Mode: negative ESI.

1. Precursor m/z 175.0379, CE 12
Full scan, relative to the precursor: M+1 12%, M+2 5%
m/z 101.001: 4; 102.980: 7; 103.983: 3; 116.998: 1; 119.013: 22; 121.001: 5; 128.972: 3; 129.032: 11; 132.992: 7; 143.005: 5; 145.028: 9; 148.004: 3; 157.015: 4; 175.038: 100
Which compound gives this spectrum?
Precursor loses CH2O to 145.028, C3H6 to 132.992, CH2O2 to 129.032. RT 21.8 min.

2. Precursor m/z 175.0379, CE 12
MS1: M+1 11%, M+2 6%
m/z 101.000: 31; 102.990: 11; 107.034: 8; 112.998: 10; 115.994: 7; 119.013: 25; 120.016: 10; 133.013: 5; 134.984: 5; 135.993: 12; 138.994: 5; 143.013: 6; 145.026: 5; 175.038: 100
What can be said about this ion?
Tentative composition C10H7O3-. A better scan would help confirm this. RT 22.9 min.

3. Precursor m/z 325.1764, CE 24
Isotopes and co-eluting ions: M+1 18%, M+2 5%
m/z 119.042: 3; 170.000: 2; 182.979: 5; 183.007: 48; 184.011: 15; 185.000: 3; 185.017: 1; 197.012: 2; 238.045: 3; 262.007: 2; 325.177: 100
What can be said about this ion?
Reads as iron adduct ion (FeC12H33N2O4-). Confidence 0.54. RT 22.0 min.

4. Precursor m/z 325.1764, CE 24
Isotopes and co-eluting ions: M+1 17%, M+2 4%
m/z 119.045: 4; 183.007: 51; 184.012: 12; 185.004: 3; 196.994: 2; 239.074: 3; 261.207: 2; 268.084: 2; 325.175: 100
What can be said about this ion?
Reads as iron adduct ion (FeC12H33N2O4-). Confidence 0.54. RT 21.7 min.

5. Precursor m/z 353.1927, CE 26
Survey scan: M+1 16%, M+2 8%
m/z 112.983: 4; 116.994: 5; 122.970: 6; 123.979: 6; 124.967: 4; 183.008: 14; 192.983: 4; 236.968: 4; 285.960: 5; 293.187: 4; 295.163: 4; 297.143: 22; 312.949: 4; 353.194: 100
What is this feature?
Tentative composition C19H29O6-. This ion alone may not settle the call. RT 21.6 min.

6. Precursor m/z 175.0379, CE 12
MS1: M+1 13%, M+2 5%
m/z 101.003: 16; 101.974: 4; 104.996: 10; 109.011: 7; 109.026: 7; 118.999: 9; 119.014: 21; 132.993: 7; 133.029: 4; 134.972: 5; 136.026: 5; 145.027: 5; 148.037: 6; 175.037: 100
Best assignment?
Tentative composition C10H7O3-. A better scan would help confirm this. RT 22.5 min.

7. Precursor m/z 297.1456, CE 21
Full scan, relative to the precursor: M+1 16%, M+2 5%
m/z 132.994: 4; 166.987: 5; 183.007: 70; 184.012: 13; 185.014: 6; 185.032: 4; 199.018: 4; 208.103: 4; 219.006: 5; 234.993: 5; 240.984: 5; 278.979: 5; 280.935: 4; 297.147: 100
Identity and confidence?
Tentative composition C19H21O3-. A better scan would help confirm this. Confidence 0.83. RT 22.4 min.

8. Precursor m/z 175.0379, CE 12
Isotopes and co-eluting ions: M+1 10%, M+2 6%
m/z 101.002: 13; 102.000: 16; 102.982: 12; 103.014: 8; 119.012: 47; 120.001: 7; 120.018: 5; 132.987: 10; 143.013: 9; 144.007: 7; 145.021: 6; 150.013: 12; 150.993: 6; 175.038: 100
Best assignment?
Tentative composition C10H7O3-. A better scan would help confirm this. RT 22.7 min.

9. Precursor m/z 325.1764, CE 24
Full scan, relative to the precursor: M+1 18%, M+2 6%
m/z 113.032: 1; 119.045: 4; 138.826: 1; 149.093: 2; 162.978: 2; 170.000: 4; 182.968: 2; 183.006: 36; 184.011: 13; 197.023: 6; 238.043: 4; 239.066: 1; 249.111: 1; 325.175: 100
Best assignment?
Reads as iron adduct ion (FeC12H33N2O4-). Confidence 0.54. RT 21.8 min.

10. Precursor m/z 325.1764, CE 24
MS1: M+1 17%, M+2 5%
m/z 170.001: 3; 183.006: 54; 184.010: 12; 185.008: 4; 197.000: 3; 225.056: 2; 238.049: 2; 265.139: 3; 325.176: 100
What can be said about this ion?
Reads as iron adduct ion (FeC12H33N2O4-). Confidence 0.54. RT 21.5 min.

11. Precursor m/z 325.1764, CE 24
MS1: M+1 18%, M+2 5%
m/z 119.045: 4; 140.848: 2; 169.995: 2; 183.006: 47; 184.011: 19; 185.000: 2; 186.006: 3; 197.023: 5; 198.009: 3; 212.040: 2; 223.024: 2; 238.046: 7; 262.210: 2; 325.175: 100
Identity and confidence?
Reads as iron adduct ion (FeC12H33N2O4-). Confidence 0.54. RT 22.2 min.

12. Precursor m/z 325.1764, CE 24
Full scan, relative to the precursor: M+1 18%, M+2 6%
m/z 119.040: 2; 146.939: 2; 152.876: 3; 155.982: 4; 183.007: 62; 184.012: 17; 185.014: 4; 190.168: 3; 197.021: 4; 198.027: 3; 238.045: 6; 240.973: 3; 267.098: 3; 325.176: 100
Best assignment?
Reads as iron adduct ion (FeC12H33N2O4-). Confidence 0.54. RT 22.4 min.

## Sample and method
Species: Homo sapiens
Acquired on: Agilent 6550 QTOF
Material: follicular fluid
Method: HILIC negative mode
Sample metadata: sample source: Follicular fluid; fertility status: Control
Title: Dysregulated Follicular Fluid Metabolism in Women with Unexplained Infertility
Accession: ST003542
